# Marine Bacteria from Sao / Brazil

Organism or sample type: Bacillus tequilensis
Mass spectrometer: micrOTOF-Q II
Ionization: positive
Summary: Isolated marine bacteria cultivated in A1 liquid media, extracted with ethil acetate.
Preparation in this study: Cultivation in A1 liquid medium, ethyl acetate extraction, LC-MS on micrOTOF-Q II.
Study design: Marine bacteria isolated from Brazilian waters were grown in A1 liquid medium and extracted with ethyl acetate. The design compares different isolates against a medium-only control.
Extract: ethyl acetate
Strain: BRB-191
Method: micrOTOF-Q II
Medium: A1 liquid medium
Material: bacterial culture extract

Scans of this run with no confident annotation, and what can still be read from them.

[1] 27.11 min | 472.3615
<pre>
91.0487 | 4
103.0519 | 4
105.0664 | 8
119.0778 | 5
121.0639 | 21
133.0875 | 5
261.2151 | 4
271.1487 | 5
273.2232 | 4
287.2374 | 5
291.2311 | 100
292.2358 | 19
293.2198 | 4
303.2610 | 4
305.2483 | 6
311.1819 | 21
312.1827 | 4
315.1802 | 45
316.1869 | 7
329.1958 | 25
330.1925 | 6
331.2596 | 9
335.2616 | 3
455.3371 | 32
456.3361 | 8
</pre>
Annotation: Likely formula C26H46O6 ([M+NH4]+, ion C26H50NO6+). Some main peaks are unassigned, so the spectrum may be mixed.

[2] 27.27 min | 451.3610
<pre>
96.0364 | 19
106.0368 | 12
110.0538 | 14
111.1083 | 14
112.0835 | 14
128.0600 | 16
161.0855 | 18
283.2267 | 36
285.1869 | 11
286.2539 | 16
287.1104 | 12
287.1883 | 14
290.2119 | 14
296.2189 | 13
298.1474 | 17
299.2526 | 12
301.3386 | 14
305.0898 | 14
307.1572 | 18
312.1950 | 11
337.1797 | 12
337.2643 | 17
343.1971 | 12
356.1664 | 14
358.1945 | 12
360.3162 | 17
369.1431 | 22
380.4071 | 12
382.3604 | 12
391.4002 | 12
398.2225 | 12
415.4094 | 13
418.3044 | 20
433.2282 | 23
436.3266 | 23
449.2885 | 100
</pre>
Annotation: Ion formula probably C24H51O7+. Another ion of the same compound would help confirm this. Some main peaks are unassigned, so the spectrum may be mixed.

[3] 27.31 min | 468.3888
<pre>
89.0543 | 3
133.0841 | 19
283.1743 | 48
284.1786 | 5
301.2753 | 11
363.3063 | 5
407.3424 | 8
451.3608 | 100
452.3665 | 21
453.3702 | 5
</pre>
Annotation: [M+NH4]+ of C24H50O7; a weak lead is Hexaethylene glycol monododecyl ether, CCCCCCCCCCCCOCCOCCOCCOCCOCCOCCO or something close to it. Class: Organooxygen compounds.
Ranked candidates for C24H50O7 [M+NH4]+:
  Hexaethylene glycol monododecyl ether, CCCCCCCCCCCCOCCOCCOCCOCCOCCOCCO (68%)
  something else (32%)
Peak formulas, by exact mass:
  451.3608: C24H51O7+ loss of NH3
  363.3063: C20H43O5+ loss of C4H11NO2
  283.1743: C12H27O7+ loss of C12H27N

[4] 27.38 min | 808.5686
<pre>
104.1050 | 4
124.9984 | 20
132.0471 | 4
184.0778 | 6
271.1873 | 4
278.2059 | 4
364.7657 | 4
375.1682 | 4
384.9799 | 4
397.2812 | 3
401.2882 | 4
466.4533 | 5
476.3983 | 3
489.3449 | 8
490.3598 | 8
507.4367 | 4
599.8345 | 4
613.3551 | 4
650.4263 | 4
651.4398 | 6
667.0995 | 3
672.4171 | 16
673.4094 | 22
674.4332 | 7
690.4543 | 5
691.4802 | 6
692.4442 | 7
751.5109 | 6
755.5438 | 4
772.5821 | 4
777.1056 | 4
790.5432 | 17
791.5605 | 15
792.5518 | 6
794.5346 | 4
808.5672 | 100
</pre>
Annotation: Mass differences fit HCl to 772.5821. By mass alone: 104.1050 C5H14NO+. Possible markers: 104.1050 (choline). No formula scored well. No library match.

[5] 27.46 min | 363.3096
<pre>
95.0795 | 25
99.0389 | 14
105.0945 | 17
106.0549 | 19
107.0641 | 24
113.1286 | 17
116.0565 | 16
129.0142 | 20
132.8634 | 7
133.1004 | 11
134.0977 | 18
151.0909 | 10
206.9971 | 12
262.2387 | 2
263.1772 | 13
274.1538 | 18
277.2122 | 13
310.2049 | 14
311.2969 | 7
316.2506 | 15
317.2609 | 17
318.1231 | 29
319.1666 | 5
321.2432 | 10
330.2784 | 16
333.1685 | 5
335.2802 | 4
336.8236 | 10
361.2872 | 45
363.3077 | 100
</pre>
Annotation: Composition C20H43O5+; not identified further. Another ion of the same compound would help confirm this. Some main peaks are unassigned, so the spectrum may be mixed.

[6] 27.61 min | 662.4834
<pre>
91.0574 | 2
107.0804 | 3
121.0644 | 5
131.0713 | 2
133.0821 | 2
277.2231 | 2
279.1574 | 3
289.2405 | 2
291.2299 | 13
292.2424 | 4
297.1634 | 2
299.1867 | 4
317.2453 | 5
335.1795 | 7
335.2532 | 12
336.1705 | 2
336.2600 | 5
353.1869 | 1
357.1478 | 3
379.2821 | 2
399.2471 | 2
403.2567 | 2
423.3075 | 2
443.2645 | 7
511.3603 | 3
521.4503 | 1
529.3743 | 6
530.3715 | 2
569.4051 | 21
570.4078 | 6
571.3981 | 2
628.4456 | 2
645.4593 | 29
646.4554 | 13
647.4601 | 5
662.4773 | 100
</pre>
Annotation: Ion formula probably C35H68NO10+.
Peak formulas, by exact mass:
  662.4773: C35H68NO10+ precursor
  646.4554: C34H64NO10+ loss of CH4
  645.4593: C35H65O10+ loss of NH3
  628.4456: C34H62NO9+ loss of CH6O
  569.4051: C32H57O8+ loss of C3H11NO2
  530.3715: C28H52NO8+ loss of C7H16O2
  529.3743: C29H53O8+ loss of C6H15NO2
  521.4503: C33H61O4+ loss of C2H7NO6
  335.2532: C21H35O3+
  317.2453: C21H33O2+
  297.1634: C23H21+
  291.2299: C19H31O2+
  279.1574: C16H23O4+
  131.0713: C6H11O3+
  121.0644: C8H9O+

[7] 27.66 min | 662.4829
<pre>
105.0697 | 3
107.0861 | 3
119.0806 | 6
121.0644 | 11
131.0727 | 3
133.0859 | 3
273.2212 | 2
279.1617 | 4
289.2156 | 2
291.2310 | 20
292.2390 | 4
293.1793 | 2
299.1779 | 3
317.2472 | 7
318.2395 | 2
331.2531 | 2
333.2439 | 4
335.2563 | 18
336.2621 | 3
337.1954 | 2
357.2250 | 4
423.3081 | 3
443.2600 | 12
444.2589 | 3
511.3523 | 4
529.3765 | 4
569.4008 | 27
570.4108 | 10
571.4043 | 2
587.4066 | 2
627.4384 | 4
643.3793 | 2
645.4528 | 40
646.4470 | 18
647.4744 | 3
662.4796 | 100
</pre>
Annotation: Ion formula probably C35H68NO10+.
Peak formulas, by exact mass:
  662.4796: C35H68NO10+ precursor
  646.4470: C34H64NO10+ loss of CH4
  645.4528: C35H65O10+ loss of NH3
  627.4384: C35H63O9+ loss of H2O + NH3
  587.4066: C32H59O9+ loss of C3H9NO
  569.4008: C32H57O8+ loss of C3H11NO2
  529.3765: C29H53O8+ loss of C6H15NO2
  357.2250: C19H33O6+
  337.1954: C26H25+
  335.2563: C21H35O3+
  318.2395: C20H32NO2+
  317.2472: C21H33O2+
  299.1779: C23H23+
  291.2310: C19H31O2+
  289.2156: C19H29O2+
  273.2212: C19H29O+
  121.0644: C8H9O+
  107.0861: C8H11+
  105.0697: C8H9+

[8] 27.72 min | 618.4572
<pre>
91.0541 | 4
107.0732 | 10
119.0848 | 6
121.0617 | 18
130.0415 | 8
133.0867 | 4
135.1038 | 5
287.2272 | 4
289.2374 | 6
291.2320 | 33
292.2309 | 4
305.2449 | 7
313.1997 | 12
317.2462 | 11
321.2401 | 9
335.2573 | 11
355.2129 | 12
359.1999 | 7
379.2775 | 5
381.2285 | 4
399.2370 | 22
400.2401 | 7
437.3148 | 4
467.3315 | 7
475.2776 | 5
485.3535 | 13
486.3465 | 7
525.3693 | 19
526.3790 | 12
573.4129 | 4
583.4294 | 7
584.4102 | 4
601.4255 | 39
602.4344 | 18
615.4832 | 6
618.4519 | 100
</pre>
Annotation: Ion formula probably C33H64NO9+.
Peak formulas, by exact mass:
  618.4519: C33H64NO9+ precursor
  601.4255: C33H61O9+ loss of NH3
  584.4102: C32H58NO8+ loss of CH6O
  335.2573: C21H35O3+
  321.2401: C20H33O3+
  317.2462: C21H33O2+
  313.1997: C17H29O5+
  305.2449: C20H33O2+
  291.2320: C19H31O2+
  289.2374: C16H33O4+
  119.0848: C9H11+
  91.0541: C7H7+

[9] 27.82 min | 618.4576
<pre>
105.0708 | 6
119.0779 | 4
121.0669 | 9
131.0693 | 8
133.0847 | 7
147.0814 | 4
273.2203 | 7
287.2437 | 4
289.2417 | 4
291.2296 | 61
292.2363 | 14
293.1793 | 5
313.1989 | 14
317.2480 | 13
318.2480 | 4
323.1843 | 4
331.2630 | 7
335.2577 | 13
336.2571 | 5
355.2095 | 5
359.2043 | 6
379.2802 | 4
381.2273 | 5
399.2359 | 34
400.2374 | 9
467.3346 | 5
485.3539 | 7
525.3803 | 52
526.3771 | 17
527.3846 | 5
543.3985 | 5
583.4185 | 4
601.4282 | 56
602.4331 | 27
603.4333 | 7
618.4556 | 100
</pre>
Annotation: Likely formula C33H60O9 ([M+NH4]+, ion C33H64NO9+).
Peak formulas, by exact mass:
  618.4556: C33H64NO9+ precursor
  601.4282: C33H61O9+ loss of NH3
  583.4185: C33H59O8+ loss of H2O + NH3
  525.3803: C30H53O7+ loss of C3H11NO2
  359.2043: C18H31O7+
  335.2577: C21H35O3+
  331.2630: C22H35O2+
  323.1843: C18H27O5+
  317.2480: C21H33O2+
  313.1989: C17H29O5+
  291.2296: C19H31O2+
  273.2203: C19H29O+
  147.0814: C10H11O+
  131.0693: C6H11O3+
  105.0708: C8H9+

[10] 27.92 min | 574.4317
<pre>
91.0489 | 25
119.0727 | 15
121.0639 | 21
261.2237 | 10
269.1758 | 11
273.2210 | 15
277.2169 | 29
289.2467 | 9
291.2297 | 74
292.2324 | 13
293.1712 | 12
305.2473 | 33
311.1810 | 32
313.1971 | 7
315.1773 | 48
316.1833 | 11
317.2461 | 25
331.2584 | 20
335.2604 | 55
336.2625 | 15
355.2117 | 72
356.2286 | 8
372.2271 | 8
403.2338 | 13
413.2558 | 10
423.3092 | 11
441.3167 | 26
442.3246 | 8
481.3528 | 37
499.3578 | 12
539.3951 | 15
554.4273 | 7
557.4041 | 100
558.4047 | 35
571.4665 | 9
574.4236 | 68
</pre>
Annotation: Ion formula probably C31H60NO8+.
Peak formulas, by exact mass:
  574.4236: C31H60NO8+ precursor
  557.4041: C31H57O8+ loss of NH3
  539.3951: C31H55O7+ loss of H2O + NH3
  499.3578: C28H51O7+ loss of C3H9NO
  481.3528: C28H49O6+ loss of C3H11NO2
  441.3167: C25H45O6+ loss of C6H15NO2
  403.2338: C20H35O8+ loss of C11H25N
  356.2286: C15H34NO8+
  315.1773: C16H27O6+
  313.1971: C17H29O5+
  305.2473: C20H33O2+
  293.1712: C17H25O4+
  291.2297: C19H31O2+
  277.2169: C18H29O2+
  273.2210: C19H29O+
  121.0639: C8H9O+

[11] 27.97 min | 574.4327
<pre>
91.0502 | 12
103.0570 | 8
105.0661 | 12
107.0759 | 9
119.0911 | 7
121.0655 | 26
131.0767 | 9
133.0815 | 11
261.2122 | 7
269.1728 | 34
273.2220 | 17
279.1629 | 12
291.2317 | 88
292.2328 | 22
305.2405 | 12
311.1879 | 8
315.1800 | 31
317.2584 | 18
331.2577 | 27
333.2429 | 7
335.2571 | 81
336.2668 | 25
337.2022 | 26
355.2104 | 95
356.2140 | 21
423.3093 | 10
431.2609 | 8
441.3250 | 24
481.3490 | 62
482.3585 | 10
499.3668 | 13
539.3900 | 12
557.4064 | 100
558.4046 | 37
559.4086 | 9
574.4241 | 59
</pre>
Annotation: Ion formula probably C31H60NO8+.
Peak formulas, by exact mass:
  574.4241: C31H60NO8+ precursor
  557.4064: C31H57O8+ loss of NH3
  539.3900: C31H55O7+ loss of H2O + NH3
  481.3490: C28H49O6+ loss of C3H11NO2
  431.2609: C22H39O8+ loss of C9H21N
  315.1800: C16H27O6+
  291.2317: C19H31O2+
  273.2220: C19H29O+
  269.1728: C15H25O4+
  121.0655: C8H9O+

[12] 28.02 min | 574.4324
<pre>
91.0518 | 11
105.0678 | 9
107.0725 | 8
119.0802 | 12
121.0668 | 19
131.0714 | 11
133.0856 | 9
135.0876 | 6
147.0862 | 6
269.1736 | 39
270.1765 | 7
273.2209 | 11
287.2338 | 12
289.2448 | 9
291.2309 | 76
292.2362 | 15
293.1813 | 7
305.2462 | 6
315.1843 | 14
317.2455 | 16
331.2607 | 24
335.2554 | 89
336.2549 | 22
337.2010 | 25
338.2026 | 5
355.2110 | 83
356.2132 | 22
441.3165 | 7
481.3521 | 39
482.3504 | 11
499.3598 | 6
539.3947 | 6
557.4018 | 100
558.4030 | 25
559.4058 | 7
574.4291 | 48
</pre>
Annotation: Ion formula probably C31H60NO8+.

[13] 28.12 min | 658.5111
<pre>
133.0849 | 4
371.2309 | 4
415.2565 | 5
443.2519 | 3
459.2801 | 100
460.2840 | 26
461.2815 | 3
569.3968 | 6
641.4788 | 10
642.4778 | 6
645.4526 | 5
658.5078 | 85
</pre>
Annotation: Ion formula probably C33H72NO11+. The call may need more than this one scan.
Ranked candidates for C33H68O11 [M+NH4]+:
  C13-Alcohol-10-ethoxylate, CCCCCCCCCCCCCOCCOCCOCCOCCOCCOCCOCCOCCOCCOCCO (26%)
  CC(C)CCCCCCCCCCOCCOCCOCCOCCOCCOCCOCCOCCOCCOCCO (7%)
  something else (67%)
Peak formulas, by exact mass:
  658.5078: C33H72NO11+ precursor
  642.4778: C32H68NO11+ loss of CH4
  641.4788: C33H69O11+ loss of NH3
  459.2801: C20H43O11+ loss of C13H29N
  133.0849: C6H13O3+

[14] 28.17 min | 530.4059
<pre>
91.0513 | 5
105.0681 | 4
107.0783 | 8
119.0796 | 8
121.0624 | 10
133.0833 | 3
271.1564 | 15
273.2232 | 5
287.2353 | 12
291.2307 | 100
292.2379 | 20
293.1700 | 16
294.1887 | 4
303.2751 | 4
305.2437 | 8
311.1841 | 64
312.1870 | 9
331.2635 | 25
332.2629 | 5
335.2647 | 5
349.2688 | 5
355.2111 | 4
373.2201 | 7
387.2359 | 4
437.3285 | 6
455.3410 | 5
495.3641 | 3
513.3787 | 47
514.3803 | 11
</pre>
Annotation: Ion formula probably C29H56NO7+.
Peak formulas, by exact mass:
  513.3787: C29H53O7+ loss of NH3
  437.3285: C26H45O5+ loss of C3H11NO2
  387.2359: C20H35O7+ loss of C9H21N
  373.2201: C19H33O7+ loss of C10H23N
  294.1887: C13H28NO6+
  291.2307: C19H31O2+
  287.2353: C20H31O+
  121.0624: C8H9O+
  105.0681: C8H9+

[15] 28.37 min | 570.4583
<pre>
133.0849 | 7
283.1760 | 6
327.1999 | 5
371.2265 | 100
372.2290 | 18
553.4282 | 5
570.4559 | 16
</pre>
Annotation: Ion formula probably C29H64NO9+.
Ranked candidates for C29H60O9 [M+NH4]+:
  CCCCCCCCCCCC(C)OCCOCCOCCOCCOCCOCCOCCOCCO (26%)
  CCCCCCCCCCC(CC)OCCOCCOCCOCCOCCOCCOCCOCCO (in silico) (3%)
  something else (71%)
Peak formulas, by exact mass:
  570.4559: C29H64NO9+ precursor
  553.4282: C29H61O9+ loss of NH3
  371.2265: C16H35O9+ loss of C13H29N
  327.1999: C14H31O8+
  133.0849: C6H13O3+

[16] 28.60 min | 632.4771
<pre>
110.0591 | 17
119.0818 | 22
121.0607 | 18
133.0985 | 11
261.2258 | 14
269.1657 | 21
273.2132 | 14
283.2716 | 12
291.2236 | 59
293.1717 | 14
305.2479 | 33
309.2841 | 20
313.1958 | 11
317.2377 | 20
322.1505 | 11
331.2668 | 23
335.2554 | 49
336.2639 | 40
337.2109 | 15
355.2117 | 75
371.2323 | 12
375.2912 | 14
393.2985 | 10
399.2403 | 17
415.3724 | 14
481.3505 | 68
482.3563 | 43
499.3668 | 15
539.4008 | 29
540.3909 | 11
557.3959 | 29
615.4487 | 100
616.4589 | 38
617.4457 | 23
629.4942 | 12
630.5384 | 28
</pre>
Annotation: Mass differences fit NH3 to 615.4487. No formula scored well. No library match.
